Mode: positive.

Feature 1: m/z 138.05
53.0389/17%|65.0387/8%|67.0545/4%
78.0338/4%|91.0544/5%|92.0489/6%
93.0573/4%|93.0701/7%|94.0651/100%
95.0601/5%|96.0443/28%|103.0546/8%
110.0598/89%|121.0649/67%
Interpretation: Fragments with one fitting formula: 93.0701 C7H9+, 65.0387 C5H5+. Retention 642 s.

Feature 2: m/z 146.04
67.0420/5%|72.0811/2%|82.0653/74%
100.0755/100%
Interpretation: Not annotated. Retention 642 s.

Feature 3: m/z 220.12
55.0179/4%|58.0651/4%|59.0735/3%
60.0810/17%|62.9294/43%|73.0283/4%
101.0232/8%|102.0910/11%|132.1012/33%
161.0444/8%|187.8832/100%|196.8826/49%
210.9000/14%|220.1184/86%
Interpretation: Fragments with one fitting formula: 102.0910 C5H12NO+, 60.0810 C3H10N+. Retention 642 s.

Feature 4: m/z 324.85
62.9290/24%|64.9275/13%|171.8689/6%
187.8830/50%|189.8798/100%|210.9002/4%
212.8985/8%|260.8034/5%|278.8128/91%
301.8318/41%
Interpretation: Reads as inorganic or metal-containing ion. Confidence 0.80. Retention 643 s.

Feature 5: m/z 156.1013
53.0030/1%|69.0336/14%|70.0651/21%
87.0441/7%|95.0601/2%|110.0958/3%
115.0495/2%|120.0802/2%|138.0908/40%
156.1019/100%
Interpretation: Fragments with one fitting formula: 95.0601 C5H7N2+, 87.0441 C4H7O2+, 70.0651 C4H8N+, 69.0336 C4H5O+. Possible markers: 70.0651 (proline immonium). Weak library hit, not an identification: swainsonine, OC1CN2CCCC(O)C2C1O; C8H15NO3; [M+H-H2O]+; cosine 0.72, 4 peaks. Retention 643 s.

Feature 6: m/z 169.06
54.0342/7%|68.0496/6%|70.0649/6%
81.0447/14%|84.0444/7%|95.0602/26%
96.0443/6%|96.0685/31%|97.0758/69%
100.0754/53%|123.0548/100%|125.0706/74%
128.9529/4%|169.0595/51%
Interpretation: Fragments with one fitting formula: 125.0706 C6H9N2O+, 100.0754 C5H10NO+, 97.0758 C5H9N2+, 96.0443 C5H6NO+, 95.0602 C5H7N2+, 84.0444 C4H6NO+, 81.0447 C4H5N2+, 70.0649 C4H8N+, 68.0496 C4H6N+, 54.0342 C3H4N+. Retention 643 s.

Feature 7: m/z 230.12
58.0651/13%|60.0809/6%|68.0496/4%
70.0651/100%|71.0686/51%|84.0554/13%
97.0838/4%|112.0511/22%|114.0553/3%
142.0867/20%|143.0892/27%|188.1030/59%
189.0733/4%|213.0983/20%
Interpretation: Fragments with one fitting formula: 142.0867 C7H12NO2+, 70.0651 C4H8N+, 60.0809 C3H10N+, 58.0651 C3H8N+. Possible markers: 70.0651 (proline immonium). Retention 644 s.

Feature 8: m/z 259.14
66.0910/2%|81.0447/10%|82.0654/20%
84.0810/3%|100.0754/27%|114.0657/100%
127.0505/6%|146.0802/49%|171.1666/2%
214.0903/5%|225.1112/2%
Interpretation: Fragments with one fitting formula: 127.0505 C5H7N2O2+, 100.0754 C5H10NO+, 82.0654 C5H8N+, 81.0447 C4H5N2+. Retention 644 s.

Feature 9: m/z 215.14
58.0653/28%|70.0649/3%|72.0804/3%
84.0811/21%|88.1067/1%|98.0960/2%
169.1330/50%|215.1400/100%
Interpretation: Fragments with one fitting formula: 84.0811 C5H10N+, 72.0804 C4H10N+, 70.0649 C4H8N+, 58.0653 C3H8N+. Possible markers: 84.0811 (lysine or pipecolate immonium). Retention 645 s.

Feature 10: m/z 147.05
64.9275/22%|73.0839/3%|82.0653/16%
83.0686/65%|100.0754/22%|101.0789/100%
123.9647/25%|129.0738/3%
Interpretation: No annotation. Retention 645 s.

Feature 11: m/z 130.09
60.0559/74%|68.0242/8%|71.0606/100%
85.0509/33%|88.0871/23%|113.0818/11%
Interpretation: No confident match or formula. Retention 646 s.

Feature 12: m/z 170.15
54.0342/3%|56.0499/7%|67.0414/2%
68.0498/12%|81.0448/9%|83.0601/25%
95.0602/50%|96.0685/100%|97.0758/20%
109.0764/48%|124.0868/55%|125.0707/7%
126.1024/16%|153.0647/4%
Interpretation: Not annotated. Retention 646 s.

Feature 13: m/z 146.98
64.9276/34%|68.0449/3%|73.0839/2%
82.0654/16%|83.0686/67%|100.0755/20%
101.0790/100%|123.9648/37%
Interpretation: Unassigned. Retention 647 s.

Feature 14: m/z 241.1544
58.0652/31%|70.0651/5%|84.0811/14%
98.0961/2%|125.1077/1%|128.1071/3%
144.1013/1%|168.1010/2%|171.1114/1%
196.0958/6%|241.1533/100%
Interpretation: Fragments with one fitting formula: 128.1071 C7H14NO+, 98.0961 C6H12N+, 84.0811 C5H10N+, 70.0651 C4H8N+, 58.0652 C3H8N+. Possible markers: 84.0811 (lysine or pipecolate immonium), 70.0651 (proline immonium). Retention 647 s.

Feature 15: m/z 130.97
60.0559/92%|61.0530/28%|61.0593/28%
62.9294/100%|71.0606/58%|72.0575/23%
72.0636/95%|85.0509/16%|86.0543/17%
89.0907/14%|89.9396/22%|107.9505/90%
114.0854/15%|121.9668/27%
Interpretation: Reads as inorganic or metal-containing ion. This scan alone may not settle the call. Confidence 0.78. Retention 648 s.

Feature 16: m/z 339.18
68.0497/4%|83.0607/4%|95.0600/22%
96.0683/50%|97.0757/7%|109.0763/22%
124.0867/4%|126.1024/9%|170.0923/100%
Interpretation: Possibly a dimer of the ion at 170.0923. Fragments with one fitting formula: 170.0923 C7H12N3O2+, 126.1024 C6H12N3+, 109.0763 C6H9N2+, 97.0757 C5H9N2+, 95.0600 C5H7N2+. Retention 648 s.

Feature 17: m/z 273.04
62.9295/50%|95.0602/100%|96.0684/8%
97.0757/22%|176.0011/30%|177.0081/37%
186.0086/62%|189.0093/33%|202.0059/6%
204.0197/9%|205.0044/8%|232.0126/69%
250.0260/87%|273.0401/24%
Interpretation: Fragments with one fitting formula: 97.0757 C5H9N2+, 95.0602 C5H7N2+. Retention 648 s.

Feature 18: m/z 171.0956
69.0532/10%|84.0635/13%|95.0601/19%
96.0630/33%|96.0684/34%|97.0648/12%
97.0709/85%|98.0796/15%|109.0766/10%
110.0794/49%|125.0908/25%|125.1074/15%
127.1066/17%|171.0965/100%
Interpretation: The ion is C7H12N3O2+. What was isolated is the M+1 isotope of that ion. Retention 649 s.

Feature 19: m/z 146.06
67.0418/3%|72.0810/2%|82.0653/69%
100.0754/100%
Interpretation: Fragments with one fitting formula: 82.0653 C5H8N+. Retention 649 s.

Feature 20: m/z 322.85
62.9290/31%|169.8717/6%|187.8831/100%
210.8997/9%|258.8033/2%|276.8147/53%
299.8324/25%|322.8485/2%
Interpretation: Reads as inorganic or metal-containing ion. Confidence 0.80. Retention 649 s.

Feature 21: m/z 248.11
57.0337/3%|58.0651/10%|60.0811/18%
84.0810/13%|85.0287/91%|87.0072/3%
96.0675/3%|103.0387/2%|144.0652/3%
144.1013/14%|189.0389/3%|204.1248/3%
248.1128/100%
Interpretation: Fragments with one fitting formula: 84.0810 C5H10N+, 60.0811 C3H10N+, 58.0651 C3H8N+. Retention 649 s.

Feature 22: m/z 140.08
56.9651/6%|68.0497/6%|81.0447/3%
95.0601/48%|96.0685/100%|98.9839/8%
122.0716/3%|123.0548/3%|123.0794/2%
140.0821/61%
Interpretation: Fragments with one fitting formula: 95.0601 C5H7N2+. Retention 649 s.

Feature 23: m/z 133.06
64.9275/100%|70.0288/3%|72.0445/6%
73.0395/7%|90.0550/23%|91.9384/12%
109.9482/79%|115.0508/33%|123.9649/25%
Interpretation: Fragments with one fitting formula: 90.0550 C3H8NO2+, 73.0395 C2H5N2O+, 72.0445 C3H6NO+. Retention 650 s.

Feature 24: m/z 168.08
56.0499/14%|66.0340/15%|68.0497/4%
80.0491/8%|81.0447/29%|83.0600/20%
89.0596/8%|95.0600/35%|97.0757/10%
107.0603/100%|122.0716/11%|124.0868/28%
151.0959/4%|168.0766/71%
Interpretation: Fragments with one fitting formula: 89.0596 C4H9O2+, 80.0491 C5H6N+, 66.0340 C4H4N+. Retention 651 s.

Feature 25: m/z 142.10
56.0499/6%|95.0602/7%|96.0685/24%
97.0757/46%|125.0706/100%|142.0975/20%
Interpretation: Unassigned. Retention 651 s.

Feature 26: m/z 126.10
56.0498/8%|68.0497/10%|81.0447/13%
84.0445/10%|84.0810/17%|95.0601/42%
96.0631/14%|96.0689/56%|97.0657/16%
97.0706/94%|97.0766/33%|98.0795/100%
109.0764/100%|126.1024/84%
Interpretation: No confident match or formula. Retention 651 s.

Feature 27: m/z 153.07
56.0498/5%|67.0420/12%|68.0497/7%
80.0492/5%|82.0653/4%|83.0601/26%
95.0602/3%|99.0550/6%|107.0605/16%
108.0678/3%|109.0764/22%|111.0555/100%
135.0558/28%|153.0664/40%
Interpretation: No annotation. Retention 652 s.

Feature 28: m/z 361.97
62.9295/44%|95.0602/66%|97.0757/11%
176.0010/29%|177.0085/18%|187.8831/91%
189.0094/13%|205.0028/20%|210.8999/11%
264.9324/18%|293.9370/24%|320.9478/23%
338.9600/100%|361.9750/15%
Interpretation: Fragments with one fitting formula: 97.0757 C5H9N2+, 95.0602 C5H7N2+. Retention 653 s.

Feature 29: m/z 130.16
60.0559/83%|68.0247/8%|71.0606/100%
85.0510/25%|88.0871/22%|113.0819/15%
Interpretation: No annotation. Retention 654 s.

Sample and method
Source: Homo sapiens
Mass spectrometer: Q Exactive
Preparation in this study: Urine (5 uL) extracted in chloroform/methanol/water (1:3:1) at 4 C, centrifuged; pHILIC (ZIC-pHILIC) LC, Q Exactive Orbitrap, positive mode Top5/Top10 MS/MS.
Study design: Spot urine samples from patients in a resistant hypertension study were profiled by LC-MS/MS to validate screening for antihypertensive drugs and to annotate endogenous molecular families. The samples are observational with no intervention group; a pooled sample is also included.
Method: pHILIC, Q Exactive, positive mode MS/MS
Smoking: NonSmoker
Extract: chloroform/methanol/water (1:3:1)
Clinical group: resistant hypertension patients
Material: urine
Dataset: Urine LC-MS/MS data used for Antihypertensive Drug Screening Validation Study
